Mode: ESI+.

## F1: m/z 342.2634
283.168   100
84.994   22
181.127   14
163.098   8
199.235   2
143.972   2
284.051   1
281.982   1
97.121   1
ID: Best ion formula, uncertain: C19H36NO4+. This scan alone may not settle the call. Some main peaks are unassigned, so the spectrum may be mixed. Elutes at 3.8 min.

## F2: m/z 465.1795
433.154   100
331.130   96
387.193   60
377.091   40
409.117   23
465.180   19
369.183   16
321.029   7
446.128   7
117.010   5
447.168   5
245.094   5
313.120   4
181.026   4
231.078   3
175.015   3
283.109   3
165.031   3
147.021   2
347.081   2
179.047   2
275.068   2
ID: Candidate ion formulas, none certain: C20H35O8P2+, score 0.59. Top candidate: [M+H]+ of C20H34O8P2. Under C20H35O8P2+: assigned ions: 447.168 C20H33O7P2+, 433.154 C19H31O7P2+, 409.117 C16H27O8P2+, 377.091 C15H23O7P2+, 369.183 C19H30O5P+, 321.029 C11H15O7P2+, 313.120 C15H22O5P+, 245.094 C11H18O4P+. Mass differences fit CH4O to 433.154, C4H8 to 409.117. Elutes at 3.8 min.

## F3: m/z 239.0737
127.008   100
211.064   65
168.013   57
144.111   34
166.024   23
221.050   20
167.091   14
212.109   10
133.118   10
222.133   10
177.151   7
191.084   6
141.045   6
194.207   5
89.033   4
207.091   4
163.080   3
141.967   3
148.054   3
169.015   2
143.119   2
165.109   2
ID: Ion formula C10H9F2N4O+; adduct and structure open. This scan alone may not settle the call. Some main peaks are unassigned, so the spectrum may be mixed. Elutes at 3.9 min.

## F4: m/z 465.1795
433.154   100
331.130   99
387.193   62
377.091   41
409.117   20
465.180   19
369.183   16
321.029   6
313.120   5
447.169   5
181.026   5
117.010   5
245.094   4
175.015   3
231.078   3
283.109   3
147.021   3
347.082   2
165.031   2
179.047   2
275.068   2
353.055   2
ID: Candidate ion formulas, none certain: C20H35O8P2+, score 0.65. Top candidate: [M+H]+ of C20H34O8P2. Under C20H35O8P2+: fragment formulas: 447.169 C20H33O7P2+, 433.154 C19H31O7P2+, 409.117 C16H27O8P2+, 377.091 C15H23O7P2+, 369.183 C19H30O5P+, 321.029 C11H15O7P2+, 313.120 C15H22O5P+, 181.026 C5H10O5P+. Mass differences fit CH4O to 433.154, C4H8 to 409.117. Elutes at 4.0 min.

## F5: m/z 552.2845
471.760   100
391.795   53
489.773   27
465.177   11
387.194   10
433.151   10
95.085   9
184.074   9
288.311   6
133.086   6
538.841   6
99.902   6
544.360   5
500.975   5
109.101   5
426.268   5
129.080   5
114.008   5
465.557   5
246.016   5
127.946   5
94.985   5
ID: Fragments with one fitting formula: 133.086 C6H13O3+, 109.101 C8H13+, 95.085 C7H11+. Elutes at 4.0 min.

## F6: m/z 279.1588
149.023   100 (C8H5O3+ (C8H18O lost))
229.923   14
239.922   7
260.863   4
239.902   3
109.101   2
261.223   2
95.085   2
249.903   1
ID: Ion C16H23O4+, likely [M+H]+ of C16H22O4; structure open. Elutes at 4.1 min.
Candidates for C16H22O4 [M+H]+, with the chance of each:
- Dibutyl phthalate, CCCCOC(=O)c1ccccc1C(=O)OCCCC, p=0.30
- Diisobutyl phthalate, CC(C)COC(=O)c1ccccc1C(=O)OCC(C)C, p=0.08
- MEHP, CCCCC(CC)COC(=O)c1ccccc1C(=O)O, p=0.05
- Octyl hydrogen phthalate, CCCCCCCCOC(=O)c1ccccc1C(=O)O, p=0.05
- not listed, p=0.52

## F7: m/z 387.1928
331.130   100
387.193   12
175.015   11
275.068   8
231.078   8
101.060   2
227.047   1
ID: Candidate ion formulas, none certain: C19H32O6P+, score 0.22. Mass differences fit C4H8 to 331.130. Elutes at 4.1 min.

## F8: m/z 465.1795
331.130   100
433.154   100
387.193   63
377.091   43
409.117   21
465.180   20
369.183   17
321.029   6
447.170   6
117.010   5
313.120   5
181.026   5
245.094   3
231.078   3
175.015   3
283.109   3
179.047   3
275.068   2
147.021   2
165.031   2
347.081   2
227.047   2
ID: Candidate ion formulas, none certain: C20H35O8P2+, score 0.67. Top candidate: [M+H]+ of C20H34O8P2. Under C20H35O8P2+: assigned ions: 447.170 C20H33O7P2+, 433.154 C19H31O7P2+, 409.117 C16H27O8P2+, 377.091 C15H23O7P2+, 369.183 C19H30O5P+, 321.029 C11H15O7P2+, 313.120 C15H22O5P+, 181.026 C5H10O5P+. Mass differences fit CH4O to 433.154, C4H8 to 409.117. Elutes at 4.2 min.

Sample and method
Organism or sample type: Homo sapiens
Mass spectrometer: LTQ Velos ETD
Study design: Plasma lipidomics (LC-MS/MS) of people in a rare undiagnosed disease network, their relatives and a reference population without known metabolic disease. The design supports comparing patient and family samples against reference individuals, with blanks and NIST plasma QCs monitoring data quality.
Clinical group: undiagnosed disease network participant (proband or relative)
Material: blood plasma
Method: LC-MS/MS lipidomics positive mode
Study: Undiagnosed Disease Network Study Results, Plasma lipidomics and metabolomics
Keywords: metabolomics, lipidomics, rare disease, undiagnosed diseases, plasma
